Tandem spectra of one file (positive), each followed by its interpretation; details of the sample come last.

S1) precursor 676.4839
**+++ (30-100%)** 87.0809 [C5H11O+]; 89.0602 [C4H9O2+]; 103.0758 [C5H11O2+]; 117.0913 [C6H13O2+]; 131.1067 [C7H15O2+]
**++ (10-30%)** 87.0445 [C4H7O2+]; 101.0602 [C5H9O2+]; 133.0860 [C6H13O3+]; 147.1018 [C7H15O3+]; 161.1174 [C8H17O3+]; 175.1323
**+ (0-10%)** 95.0504 [C6H7O+]; 129.0909 [C7H13O2+]; 145.0858 [C7H13O3+]; 145.1227 [C8H17O2+]; 161.1304; 189.1488 [C10H21O3+]; 191.1273; 199.1334 [C11H19O3+]; 205.1440 [C10H21O4+]; 298.3695
Call: Likely formula C32H66O13 ([M+NH4]+, ion C32H70NO13+). Class: Organooxygen compounds. tR 8.2 min.
Structure candidates for C32H66O13 [M+NH4]+, most likely first: CCCCCCCCOCCOCCOCCOCCOCCOCCOCCOCCOCCOCCOCCOCCO 0.44; not listed 0.56

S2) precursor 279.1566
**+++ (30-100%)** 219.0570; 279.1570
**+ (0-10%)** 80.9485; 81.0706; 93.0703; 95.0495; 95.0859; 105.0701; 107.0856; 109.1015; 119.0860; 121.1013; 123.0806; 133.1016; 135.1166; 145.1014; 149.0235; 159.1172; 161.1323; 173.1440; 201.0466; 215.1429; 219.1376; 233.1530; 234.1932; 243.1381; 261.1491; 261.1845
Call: Ion formula probably C14H24NaO4+. tR 8.5 min.

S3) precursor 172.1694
**+++ (30-100%)** 172.1696 [C10H22NO+ precursor]
**++ (10-30%)** 116.1072 [C6H14NO+]; 130.1591 [C8H20N+]
Call: Likely formula C10H21NO ([M+H]+, ion C10H22NO+). tR 8.3 min.
Structure candidates for C10H21NO [M+H]+, most likely first: N,N-Dibutylacetamide, CCCCN(CCCC)C(C)=O 0.39; not listed 0.61

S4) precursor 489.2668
**+++ (30-100%)** 489.2673 [C22H42NaO10+ precursor]
**++ (10-30%)** 241.1410 [C11H22NaO4+]; 373.1833 [C16H30NaO8+]
**+ (0-10%)** 183.0993 [C8H16NaO3+]; 197.1148 [C9H18NaO3+]; 201.1097 [C8H18NaO4+]; 215.1254 [C9H20NaO4+]; 227.1261 [C10H20NaO4+]; 259.1515 [C11H24NaO5+]; 271.1152 [C11H20NaO6+]; 315.1414 [C13H24NaO7+]; 329.1572 [C14H26NaO7+]
Call: Likely formula C22H42O10 ([M+Na]+, ion C22H42NaO10+). tR 8.1 min.

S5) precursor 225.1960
**+++ (30-100%)** 100.1125 [C6H14N+]; 225.1962 [C13H25N2O+ precursor]
**++ (10-30%)** 143.1179 [C7H15N2O+]
**+ (0-10%)** 81.0704 [C6H9+]; 83.0861 [C6H11+]; 95.0862 [C7H11+]; 105.0702; 107.0859 [C8H11+]; 109.0650; 109.1018 [C8H13+]; 119.0859 [C9H11+]; 121.1012 [C9H13+]; 123.0805; 133.1013 [C10H13+]; 147.1167 [C11H15+]; 149.0594; 151.0288; 189.1643; 207.1369
Call: [M+H]+ of C13H24N2O, probably Dicyclohexylurea, O=C(NC1CCCCC1)NC1CCCCC1. Class: Organic carbonic acids and derivatives. tR 8.7 min.
Structure candidates for C13H24N2O [M+H]+, most likely first: Dicyclohexylurea, O=C(NC1CCCCC1)NC1CCCCC1 0.90; not listed 0.10

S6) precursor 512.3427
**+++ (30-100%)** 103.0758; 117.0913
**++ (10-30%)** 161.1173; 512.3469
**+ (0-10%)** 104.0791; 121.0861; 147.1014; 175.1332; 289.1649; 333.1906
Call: Candidate ion formulas, none certain: C24H50NO10+ (81% of fragment height). The first would be C24H46O10 as [M+NH4]+. If C24H50NO10+: fragments: 175.1332 C9H19O3+, 161.1173 C8H17O3+, 147.1014 C7H15O3+, 117.0913 C6H13O2+, 103.0758 C5H11O2+. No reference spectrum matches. tR 8.2 min.

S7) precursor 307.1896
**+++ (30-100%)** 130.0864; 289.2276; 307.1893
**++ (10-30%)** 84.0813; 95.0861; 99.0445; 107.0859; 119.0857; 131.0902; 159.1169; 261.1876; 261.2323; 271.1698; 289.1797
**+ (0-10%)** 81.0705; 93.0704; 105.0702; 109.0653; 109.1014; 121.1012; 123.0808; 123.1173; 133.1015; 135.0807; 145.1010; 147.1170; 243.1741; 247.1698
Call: Precursor loses H2O to 289.1797, 2 H2O to 271.1698, C2H4O2 to 247.1698, CH2O2 + H2O to 243.1741. Low-mass fragments fit 159.1169 C12H15+, 147.1170 C11H15+, 135.0807 C9H11O+, 133.1015 C10H13+, 130.0864 C6H12NO2+, 123.1173 C9H15+, 123.0808 C8H11O+, 121.1012 C9H13+, 119.0857 C9H11+, 109.1014 C8H13+, 109.0653 C7H9O+, 107.0859 C8H11+, 105.0702 C8H9+, 99.0445 C5H7O2+, 95.0861 C7H11+, 93.0704 C7H9+, 84.0813 C5H10N+, 81.0705 C6H9+. Often a marker: 84.0813 (lysine or pipecolate immonium); isomers are possible. No formula scored well. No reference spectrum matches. tR 8.6 min.

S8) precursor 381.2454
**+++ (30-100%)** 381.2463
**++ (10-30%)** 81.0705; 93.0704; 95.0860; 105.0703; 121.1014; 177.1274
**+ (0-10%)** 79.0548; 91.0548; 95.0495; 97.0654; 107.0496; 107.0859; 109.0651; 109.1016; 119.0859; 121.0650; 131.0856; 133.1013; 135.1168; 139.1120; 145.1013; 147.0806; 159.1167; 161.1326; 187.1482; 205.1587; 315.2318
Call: Low-mass fragments fit 161.1326 C12H17+, 145.1013 C11H13+, 139.1120 C9H15O+, 135.1168 C10H15+, 133.1013 C10H13+, 131.0856 C10H11+, 121.1014 C9H13+, 121.0650 C8H9O+, 119.0859 C9H11+, 109.1016 C8H13+, 109.0651 C7H9O+, 107.0859 C8H11+, 107.0496 C7H7O+, 105.0703 C8H9+, 97.0654 C6H9O+, 95.0860 C7H11+, 95.0495 C6H7O+, 93.0704 C7H9+, 91.0548 C7H7+, 81.0705 C6H9+, 79.0548 C6H7+. Often a marker: 91.0548 (benzyl or tropylium); isomers are possible. Candidate ion formulas, none certain: C22H37O3S+ (96% of fragment height). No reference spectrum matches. tR 8.2 min.

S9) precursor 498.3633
**+++ (30-100%)** 87.0446 [C4H7O2+]; 89.0603 [C4H9O2+]; 103.0757 [C5H11O2+]; 115.0757 [C6H11O2+]; 117.0913 [C6H13O2+]; 143.1069 [C8H15O2+]; 155.1431 [C10H19O+]; 173.0810 [C8H13O4+]
**++ (10-30%)** 81.0704 [C6H9+]; 85.0653 [C5H9O+]; 87.0809 [C5H11O+]; 95.0858 [C7H11+]; 97.0653 [C6H9O+]; 101.0600 [C5H9O2+]; 129.0909 [C7H13O2+]; 137.1326 [C10H17+]; 175.1335 [C9H19O3+]; 289.1647
**+ (0-10%)** 83.0497 [C5H7O+]; 99.0809 [C6H11O+]; 115.0396 [C5H7O3+]; 133.0863 [C6H13O3+]; 147.1019 [C7H15O3+]; 173.1178 [C9H17O3+]; 187.0969 [C9H15O4+]; 187.1331 [C10H19O3+]; 231.1221; 347.2071
Call: Likely formula C24H48O9 ([M+NH4]+, ion C24H52NO9+). A better scan would help confirm this. tR 8.1 min.

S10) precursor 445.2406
**+++ (30-100%)** 445.2412 [C20H38NaO9+ precursor]
**++ (10-30%)** 271.1153 [C11H20NaO6+]; 329.1570
**+ (0-10%)** 119.0859 [C9H11+]; 120.0810; 139.0734 [C6H12NaO2+]; 157.0839 [C6H14NaO3+]; 183.0990 [C8H16NaO3+]; 197.1149 [C9H18NaO3+]; 215.1253 [C9H20NaO4+]; 241.1413; 285.1317 [C12H22NaO6+]; 299.1825
Call: Likely formula C20H38O9 ([M+Na]+, ion C20H38NaO9+). This ion alone may not settle the call. tR 8.1 min.

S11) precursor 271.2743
**+++ (30-100%)** 240.2321 [C15H30NO+]
**++ (10-30%)** 254.2479 [C16H32NO+]; 271.2742 [C16H35N2O+ precursor]
**+ (0-10%)** 95.0859; 109.1015
Call: [M+H]+ of C16H34N2O; a weak lead is N-[3-(methylamino)propyl]dodecanamide, CCCCCCCCCCCC(=O)NCCCNC or something close to it. tR 8.7 min.
Structure candidates for C16H34N2O [M+H]+, most likely first: N-[3-(methylamino)propyl]dodecanamide, CCCCCCCCCCCC(=O)NCCCNC 0.67; not listed 0.33

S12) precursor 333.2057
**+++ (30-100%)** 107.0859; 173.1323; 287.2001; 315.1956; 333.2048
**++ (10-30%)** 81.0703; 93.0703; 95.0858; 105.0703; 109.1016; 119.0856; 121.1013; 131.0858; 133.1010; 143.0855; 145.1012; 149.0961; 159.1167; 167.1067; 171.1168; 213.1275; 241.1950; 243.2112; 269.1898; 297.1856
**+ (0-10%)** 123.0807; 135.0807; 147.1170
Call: The ion at 167.1067 would be the monomer if this is a proton-bound dimer. Precursor loses H2O to 315.1956, 2 H2O to 297.1856, CH2O2 + H2O to 269.1898. Low-mass fragments fit 171.1168 C13H15+, 149.0961 C10H13O+, 147.1170 C11H15+, 145.1012 C11H13+, 143.0855 C11H11+, 135.0807 C9H11O+, 131.0858 C10H11+, 123.0807 C8H11O+, 121.1013 C9H13+, 119.0856 C9H11+, 109.1016 C8H13+, 107.0859 C8H11+, 105.0703 C8H9+, 95.0858 C7H11+, 93.0703 C7H9+, 81.0703 C6H9+. No formula scored well. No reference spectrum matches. tR 8.6 min.

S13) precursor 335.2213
**+++ (30-100%)** 95.0861 [C7H11+]; 159.1170 [C12H15+]; 173.1325 [C13H17+]; 205.1224 [C13H17O2+]; 219.1381 [C14H19O2+]; 243.1380; 299.2003; 305.2111 [C19H29O3+]; 317.2117 [C20H29O3+]; 335.2217 [C20H31O4+ precursor]
**++ (10-30%)** 81.0705 [C6H9+]; 93.0703 [C7H9+]; 107.0858 [C8H11+]; 109.1016 [C8H13+]; 119.0856 [C9H11+]; 121.1015 [C9H13+]; 133.1013 [C10H13+]; 145.1015 [C11H13+]; 157.1010 [C12H13+]; 171.1168 [C13H15+]; 185.1326 [C14H17+]; 187.1123 [C13H15O+]; 201.1122 [C10H17O4+]; 217.1224 [C14H17O2+]; 253.1953 [C19H25+]; 281.1899 [C20H25O+]; 317.1748; 317.2585
Call: Likely formula C20H30O4 ([M+H]+, ion C20H31O4+). tR 7.9 min.

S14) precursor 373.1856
**+++ (30-100%)** 111.0444 [C6H7O2+]; 155.0703 [C8H11O3+]; 173.0810 [C8H13O4+]
**++ (10-30%)** 83.0498 [C5H7O+]; 101.0602 [C5H9O2+]; 129.0549 [C6H9O3+]
**+ (0-10%)** 127.0755; 147.0652 [C6H11O4+]; 183.1018 [C10H15O3+]; 227.1268; 245.1372
Call: Likely formula C18H28O8 ([M+H]+, ion C18H29O8+). tR 8.5 min.
Structure candidates for C18H28O8 [M+H]+, most likely first: O=C1CCCCC(=O)OCCOC(=O)CCCCC(=O)OCCCCO1 (in silico) 0.12; O=C1CCCCC(=O)OCCCCOC(=O)CCC(=O)OCCCCO1 (in silico) 0.03; not listed 0.85

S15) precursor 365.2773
**+++ (30-100%)** 126.0527 [C4H9NNaO2+]; 240.2320 [C15H30NO+]; 262.2140 [C15H29NNaO+]; 307.2718; 365.2770 [C19H38N2NaO3+ precursor]
**+ (0-10%)** 95.0858; 319.1447
Call: Composition C19H38N2NaO3+; not identified further. Class: Carboxylic acids and derivatives. tR 8.8 min.

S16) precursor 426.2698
**+++ (30-100%)** 101.0602 [C5H9O2+]
**++ (10-30%)** 103.0758 [C5H11O2+]; 117.0913 [C6H13O2+]
**+ (0-10%)** 121.0285
Call: Likely formula C19H36O9 ([M+NH4]+, ion C19H40NO9+). A better scan would help confirm this. tR 7.8 min.

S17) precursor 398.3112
**+++ (30-100%)** 87.0810 [C5H11O+]; 89.0603 [C4H9O2+]; 103.0757 [C5H11O2+]; 117.0912 [C6H13O2+]; 131.1068 [C7H15O2+]
**++ (10-30%)** 101.0603 [C5H9O2+]; 104.0792; 118.0944; 145.1224 [C8H17O2+]; 147.1014 [C7H15O3+]; 161.1175 [C8H17O3+]; 175.1327 [C9H19O3+]; 189.1488 [C10H21O3+]; 201.1122 [C10H17O4+]; 202.1159; 203.1175; 357.2031; 398.3114 [C19H44NO7+ precursor]
**+ (0-10%)** 87.0447 [C4H7O2+]; 101.0967 [C6H13O+]; 105.0804; 107.0860 [C8H11+]; 116.0710; 121.1015 [C9H13+]; 133.0861 [C6H13O3+]; 159.1384 [C9H19O2+]; 324.1591; 363.2189
Call: Likely formula C19H40O7 ([M+NH4]+, ion C19H44NO7+). Class: Organooxygen compounds. tR 8.0 min.
Structure candidates for C19H40O7 [M+NH4]+, most likely first: CCCCOCCOCCOCCOCCOCCOCCOCCC 0.19; not listed 0.81

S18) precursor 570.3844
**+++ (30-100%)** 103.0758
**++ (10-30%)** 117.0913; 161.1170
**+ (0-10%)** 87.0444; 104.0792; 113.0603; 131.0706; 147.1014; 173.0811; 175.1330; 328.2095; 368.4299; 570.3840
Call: Candidate ion formulas, none certain: C27H56NO11+ (68% of fragment height). The first would be C27H52O11 as [M+NH4]+. If C27H56NO11+: main product ions: 175.1330 C9H19O3+, 173.0811 C8H13O4+, 161.1170 C8H17O3+, 131.0706 C6H11O3+, 117.0913 C6H13O2+, 113.0603 C6H9O2+, 103.0758 C5H11O2+. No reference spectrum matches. tR 8.8 min.

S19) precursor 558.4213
**+++ (30-100%)** 117.0913 [C6H13O2+]; 175.1329 [C9H19O3+]
**++ (10-30%)** 115.0756 [C6H11O2+]; 233.1747 [C12H25O4+]
**+ (0-10%)** 89.0602 [C4H9O2+]; 99.0809 [C6H11O+]; 101.0965 [C6H13O+]; 133.0860
Call: [M+NH4]+ of C27H56O10; best candidate, uncertain: PPG (9), CC(O)COC(C)COC(C)COC(C)COC(C)COC(C)COC(C)COC(C)COC(C)CO. Class: Organooxygen compounds. tR 8.4 min.
Structure candidates for C27H56O10 [M+NH4]+, most likely first: PPG (9), CC(O)COC(C)COC(C)COC(C)COC(C)COC(C)COC(C)COC(C)COC(C)CO 0.67; not listed 0.33

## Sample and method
Source given for the study: environmental samples
MS platform: Q Exactive
Preparation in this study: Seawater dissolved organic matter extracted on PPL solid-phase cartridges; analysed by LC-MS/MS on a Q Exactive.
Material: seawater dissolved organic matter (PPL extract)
Extract: PPL solid phase extraction
Setting: coastal survey (MBHUI)
Data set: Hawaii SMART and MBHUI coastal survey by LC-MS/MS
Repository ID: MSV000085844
